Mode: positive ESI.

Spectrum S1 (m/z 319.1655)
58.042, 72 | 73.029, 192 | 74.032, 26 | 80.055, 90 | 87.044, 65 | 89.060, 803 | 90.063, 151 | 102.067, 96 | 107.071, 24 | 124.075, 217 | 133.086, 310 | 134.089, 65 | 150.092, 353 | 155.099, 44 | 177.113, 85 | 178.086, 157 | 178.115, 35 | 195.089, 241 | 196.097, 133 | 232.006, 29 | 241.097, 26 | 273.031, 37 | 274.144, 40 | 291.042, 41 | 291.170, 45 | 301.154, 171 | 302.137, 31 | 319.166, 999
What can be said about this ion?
C17H23N2O4+; most likely C17H22N2O4 as [M+H]+. No structure assigned. Estimated probability 0.74. The spectrum may be mixed. Observed at 448 s. Energy setting: 30.
Annotated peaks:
- 319.166 precursor
- 301.154 C17H21N2O3+
- 291.170 C16H23N2O3+
- 274.144 C16H20NO3+
- 196.097 C10H14NO3+
- 195.089 C10H13NO3+•
- 178.086 C10H12NO2+
- 150.092 C9H12NO+
- 124.075 C7H10NO+
- 87.044 C4H7O2+
- 73.029 C3H5O2+

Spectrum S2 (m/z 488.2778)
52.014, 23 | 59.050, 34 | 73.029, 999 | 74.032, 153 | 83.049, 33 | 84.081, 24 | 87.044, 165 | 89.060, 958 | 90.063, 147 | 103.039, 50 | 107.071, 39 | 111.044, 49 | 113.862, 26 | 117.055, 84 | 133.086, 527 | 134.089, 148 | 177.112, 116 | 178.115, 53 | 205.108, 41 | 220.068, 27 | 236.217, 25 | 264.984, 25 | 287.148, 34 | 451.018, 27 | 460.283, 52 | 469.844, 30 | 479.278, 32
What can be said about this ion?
[M+H]+ of C21H42O12; best candidate, uncertain: COC(=O)COCCOCCOCCOCCOCCOCCOCCOCCOCCO. Likely class: Carboxylic acids and derivatives. The selected precursor is its M+1 isotope peak. Estimated probability 0.54. Observed at 448 s. Energy setting: 30.

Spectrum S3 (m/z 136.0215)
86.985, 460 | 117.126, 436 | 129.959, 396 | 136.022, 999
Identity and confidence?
Best ion formula, uncertain: C7H6NS+. Observed at 449 s. Energy setting: 30.

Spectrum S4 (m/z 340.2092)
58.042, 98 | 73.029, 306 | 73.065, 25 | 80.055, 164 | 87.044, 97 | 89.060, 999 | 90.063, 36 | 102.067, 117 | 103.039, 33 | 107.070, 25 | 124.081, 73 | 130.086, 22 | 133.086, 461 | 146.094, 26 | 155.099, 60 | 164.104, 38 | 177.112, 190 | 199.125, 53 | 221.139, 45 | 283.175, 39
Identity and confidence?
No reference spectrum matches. No confident formula. Low-mass fragments fit 89.060 C4H9O2+, 87.044 C4H7O2+, 73.029 C3H5O2+. Possible markers: 89.060 (polyethylene glycol unit). Observed at 451 s. Energy setting: 30.

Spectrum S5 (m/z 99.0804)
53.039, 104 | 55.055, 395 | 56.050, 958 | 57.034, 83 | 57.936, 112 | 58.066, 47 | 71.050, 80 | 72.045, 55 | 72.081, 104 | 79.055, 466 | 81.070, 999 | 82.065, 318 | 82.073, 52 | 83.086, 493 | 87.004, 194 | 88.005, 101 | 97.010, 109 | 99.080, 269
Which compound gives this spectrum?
The ion is C6H11O+. Possibly formed in the source. The spectrum may be mixed. Observed at 452 s. Energy setting: 30.

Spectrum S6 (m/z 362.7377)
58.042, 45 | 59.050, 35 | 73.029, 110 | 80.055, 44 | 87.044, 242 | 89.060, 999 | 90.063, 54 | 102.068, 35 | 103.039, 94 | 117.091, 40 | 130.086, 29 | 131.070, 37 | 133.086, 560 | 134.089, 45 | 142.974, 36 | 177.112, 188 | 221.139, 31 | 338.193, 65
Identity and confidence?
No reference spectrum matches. No confident formula. Low-mass fragments fit 103.039 C4H7O3+, 89.060 C4H9O2+, 87.044 C4H7O2+, 73.029 C3H5O2+. Possible markers: 89.060 (polyethylene glycol unit). Observed at 457 s. Energy setting: 30.

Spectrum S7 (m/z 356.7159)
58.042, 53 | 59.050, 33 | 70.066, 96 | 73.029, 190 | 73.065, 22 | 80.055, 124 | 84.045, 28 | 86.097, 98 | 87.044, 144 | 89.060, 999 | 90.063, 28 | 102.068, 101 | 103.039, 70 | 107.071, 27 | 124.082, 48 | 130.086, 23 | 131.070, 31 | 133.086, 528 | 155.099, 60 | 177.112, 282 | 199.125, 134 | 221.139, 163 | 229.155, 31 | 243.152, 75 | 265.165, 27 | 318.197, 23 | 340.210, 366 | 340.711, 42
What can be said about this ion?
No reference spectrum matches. No confident formula. Low-mass fragments fit 103.039 C4H7O3+, 89.060 C4H9O2+, 87.044 C4H7O2+, 86.097 C5H12N+, 73.029 C3H5O2+, 70.066 C4H8N+. Possible markers: 89.060 (polyethylene glycol unit). The spectrum may be mixed. Observed at 460 s. Energy setting: 30.

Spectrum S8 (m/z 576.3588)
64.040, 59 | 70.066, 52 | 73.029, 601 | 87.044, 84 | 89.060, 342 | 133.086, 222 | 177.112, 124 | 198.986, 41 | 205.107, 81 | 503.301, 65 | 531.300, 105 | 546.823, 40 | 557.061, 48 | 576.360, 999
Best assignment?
Best ion formula, uncertain: C25H54NO13+. Estimated probability 0.73. Observed at 464 s. Energy setting: 30.
Annotated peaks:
- 576.360 precursor
- 531.300 C23H47O13+
- 205.107 C9H17O5+
- 177.112 C8H17O4+
- 89.060 C4H9O2+
- 87.044 C4H7O2+
- 73.029 C3H5O2+
Chance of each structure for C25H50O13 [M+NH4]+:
- CCOC(=O)CCOCCOCCOCCOCCOCCOCCOCCOCCOCCOCCO (24%)
- OCCOCCOCCOCCOCCOCCOCCOCCOCCOCCOCCOCC1CO1 (17%)
- none of these (59%)

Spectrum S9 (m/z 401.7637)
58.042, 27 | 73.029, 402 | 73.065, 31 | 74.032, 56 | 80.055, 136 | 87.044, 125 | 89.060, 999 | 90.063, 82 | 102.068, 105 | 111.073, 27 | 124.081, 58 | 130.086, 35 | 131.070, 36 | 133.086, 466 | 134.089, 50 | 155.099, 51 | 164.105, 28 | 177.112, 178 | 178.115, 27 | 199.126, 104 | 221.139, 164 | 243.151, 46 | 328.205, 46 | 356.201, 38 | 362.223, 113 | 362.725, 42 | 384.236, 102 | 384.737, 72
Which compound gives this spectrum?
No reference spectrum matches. No confident formula. Low-mass fragments fit 89.060 C4H9O2+, 87.044 C4H7O2+, 73.029 C3H5O2+. Possible markers: 89.060 (polyethylene glycol unit). The spectrum may be mixed. Observed at 468 s. Energy setting: 30.

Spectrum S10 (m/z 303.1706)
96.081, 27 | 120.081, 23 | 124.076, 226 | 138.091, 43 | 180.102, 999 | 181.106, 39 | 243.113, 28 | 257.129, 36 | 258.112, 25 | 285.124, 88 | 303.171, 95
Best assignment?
Best ion formula, uncertain: C17H23N2O3+. Estimated probability 0.53. Observed at 470 s. Energy setting: 30.
Annotated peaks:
- 303.171 precursor
- 180.102 C10H14NO2+
- 138.091 C8H12NO+
- 124.076 C7H10NO+

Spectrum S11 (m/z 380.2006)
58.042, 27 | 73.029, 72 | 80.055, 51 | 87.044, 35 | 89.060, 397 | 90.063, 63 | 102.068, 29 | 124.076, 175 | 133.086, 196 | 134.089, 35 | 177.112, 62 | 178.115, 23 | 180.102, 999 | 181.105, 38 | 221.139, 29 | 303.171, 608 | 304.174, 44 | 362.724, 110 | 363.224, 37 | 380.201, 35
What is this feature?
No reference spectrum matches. No confident formula. Low-mass fragments fit 124.076 C7H10NO+, 89.060 C4H9O2+, 73.029 C3H5O2+. Possible markers: 89.060 (polyethylene glycol unit). The spectrum may be mixed. Observed at 472 s. Energy setting: 30.

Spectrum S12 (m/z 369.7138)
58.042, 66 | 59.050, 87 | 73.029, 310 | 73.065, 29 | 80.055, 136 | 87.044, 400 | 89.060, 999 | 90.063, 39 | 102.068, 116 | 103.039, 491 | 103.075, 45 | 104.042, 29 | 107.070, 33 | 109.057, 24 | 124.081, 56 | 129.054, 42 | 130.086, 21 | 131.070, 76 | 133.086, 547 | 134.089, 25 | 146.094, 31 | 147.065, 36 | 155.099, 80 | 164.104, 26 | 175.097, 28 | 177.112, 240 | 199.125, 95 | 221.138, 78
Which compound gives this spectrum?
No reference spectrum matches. No confident formula. Low-mass fragments fit 131.070 C6H11O3+, 103.039 C4H7O3+, 89.060 C4H9O2+, 87.044 C4H7O2+, 73.029 C3H5O2+, 59.050 C3H7O+. Possible markers: 89.060 (polyethylene glycol unit). The spectrum may be mixed. Observed at 472 s. Energy setting: 30.

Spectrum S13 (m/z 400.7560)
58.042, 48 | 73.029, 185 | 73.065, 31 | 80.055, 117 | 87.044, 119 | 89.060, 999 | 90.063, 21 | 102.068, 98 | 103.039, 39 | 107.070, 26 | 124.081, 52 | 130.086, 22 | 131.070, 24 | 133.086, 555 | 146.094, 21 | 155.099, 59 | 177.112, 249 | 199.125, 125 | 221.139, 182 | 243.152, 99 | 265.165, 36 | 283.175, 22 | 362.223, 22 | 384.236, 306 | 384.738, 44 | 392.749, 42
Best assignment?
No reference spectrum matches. No confident formula. Low-mass fragments fit 89.060 C4H9O2+, 87.044 C4H7O2+, 73.029 C3H5O2+. Possible markers: 89.060 (polyethylene glycol unit). The spectrum may be mixed. Observed at 475 s. Energy setting: 30.

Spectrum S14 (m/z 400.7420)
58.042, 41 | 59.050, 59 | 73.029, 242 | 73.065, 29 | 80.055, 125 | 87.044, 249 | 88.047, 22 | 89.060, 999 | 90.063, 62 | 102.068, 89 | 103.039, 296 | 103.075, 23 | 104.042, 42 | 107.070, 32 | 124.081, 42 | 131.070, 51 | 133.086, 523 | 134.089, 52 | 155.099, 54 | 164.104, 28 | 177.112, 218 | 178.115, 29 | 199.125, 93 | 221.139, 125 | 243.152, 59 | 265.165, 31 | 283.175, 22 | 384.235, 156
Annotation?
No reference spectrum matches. No confident formula. Low-mass fragments fit 131.070 C6H11O3+, 103.039 C4H7O3+, 89.060 C4H9O2+, 87.044 C4H7O2+, 73.029 C3H5O2+, 59.050 C3H7O+. Possible markers: 89.060 (polyethylene glycol unit). The spectrum may be mixed. Observed at 482 s. Energy setting: 30.

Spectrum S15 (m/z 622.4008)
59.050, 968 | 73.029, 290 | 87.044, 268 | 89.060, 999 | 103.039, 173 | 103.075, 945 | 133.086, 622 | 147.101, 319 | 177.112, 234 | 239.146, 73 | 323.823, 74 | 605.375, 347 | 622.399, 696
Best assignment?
[M+NH4]+ of C27H56O14; best candidate, uncertain: COCCOCCOCCOCCOCCOCCOCCOCCOCCOCCOCCOCCOCCO. Likely class: Organooxygen compounds. Estimated probability 0.64. Observed at 484 s. Energy setting: 30.
Annotated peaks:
- 622.399 precursor
- 605.375 C27H57O14+
- 177.112 C8H17O4+
- 147.101 C7H15O3+
- 103.075 C5H11O2+
- 103.039 C4H7O3+
- 89.060 C4H9O2+
- 87.044 C4H7O2+
- 73.029 C3H5O2+
- 59.050 C3H7O+
Chance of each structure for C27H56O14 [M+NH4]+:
- COCCOCCOCCOCCOCCOCCOCCOCCOCCOCCOCCOCCOCCO (64%)
- none of these (36%)

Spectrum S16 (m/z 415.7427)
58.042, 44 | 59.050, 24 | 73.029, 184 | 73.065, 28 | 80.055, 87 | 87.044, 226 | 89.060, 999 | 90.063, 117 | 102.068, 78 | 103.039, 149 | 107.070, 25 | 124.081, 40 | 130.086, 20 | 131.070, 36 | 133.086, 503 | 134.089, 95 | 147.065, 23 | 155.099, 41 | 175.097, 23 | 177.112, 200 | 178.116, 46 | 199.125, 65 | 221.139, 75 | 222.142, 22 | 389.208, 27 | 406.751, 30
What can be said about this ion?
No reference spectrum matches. No confident formula. Low-mass fragments fit 103.039 C4H7O3+, 89.060 C4H9O2+, 87.044 C4H7O2+, 73.029 C3H5O2+. Possible markers: 89.060 (polyethylene glycol unit). The spectrum may be mixed. Observed at 485 s. Energy setting: 30.

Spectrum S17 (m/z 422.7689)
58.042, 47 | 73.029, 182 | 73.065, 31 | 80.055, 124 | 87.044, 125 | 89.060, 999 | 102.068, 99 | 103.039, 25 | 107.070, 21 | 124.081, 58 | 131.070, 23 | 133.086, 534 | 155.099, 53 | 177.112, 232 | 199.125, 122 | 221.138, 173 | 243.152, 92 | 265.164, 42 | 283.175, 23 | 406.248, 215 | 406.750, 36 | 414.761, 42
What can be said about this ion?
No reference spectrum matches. No confident formula. Low-mass fragments fit 89.060 C4H9O2+, 87.044 C4H7O2+, 73.029 C3H5O2+. Possible markers: 89.060 (polyethylene glycol unit). The spectrum may be mixed. Observed at 485 s. Energy setting: 30.

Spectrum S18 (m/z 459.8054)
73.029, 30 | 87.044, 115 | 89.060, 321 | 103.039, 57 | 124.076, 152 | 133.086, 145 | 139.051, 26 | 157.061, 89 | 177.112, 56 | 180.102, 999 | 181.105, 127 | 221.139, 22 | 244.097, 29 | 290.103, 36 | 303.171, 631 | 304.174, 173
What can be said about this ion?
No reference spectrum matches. No confident formula. Low-mass fragments fit 157.061 C6H9N2O3+, 124.076 C7H10NO+, 103.039 C4H7O3+, 89.060 C4H9O2+, 87.044 C4H7O2+. Possible markers: 89.060 (polyethylene glycol unit). The spectrum may be mixed. Observed at 493 s. Energy setting: 30.

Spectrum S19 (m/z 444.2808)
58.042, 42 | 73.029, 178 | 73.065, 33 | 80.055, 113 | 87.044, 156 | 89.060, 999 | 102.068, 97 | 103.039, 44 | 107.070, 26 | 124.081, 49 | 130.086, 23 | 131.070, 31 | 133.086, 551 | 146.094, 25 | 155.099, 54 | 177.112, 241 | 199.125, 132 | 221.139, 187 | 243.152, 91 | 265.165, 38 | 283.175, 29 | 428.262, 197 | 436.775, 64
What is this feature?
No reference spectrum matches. No confident formula. Low-mass fragments fit 89.060 C4H9O2+, 87.044 C4H7O2+, 73.029 C3H5O2+. Possible markers: 89.060 (polyethylene glycol unit). The spectrum may be mixed. Observed at 496 s. Energy setting: 30.

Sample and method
Instrument: Thermo Scientific Q Exactive Plus
Repository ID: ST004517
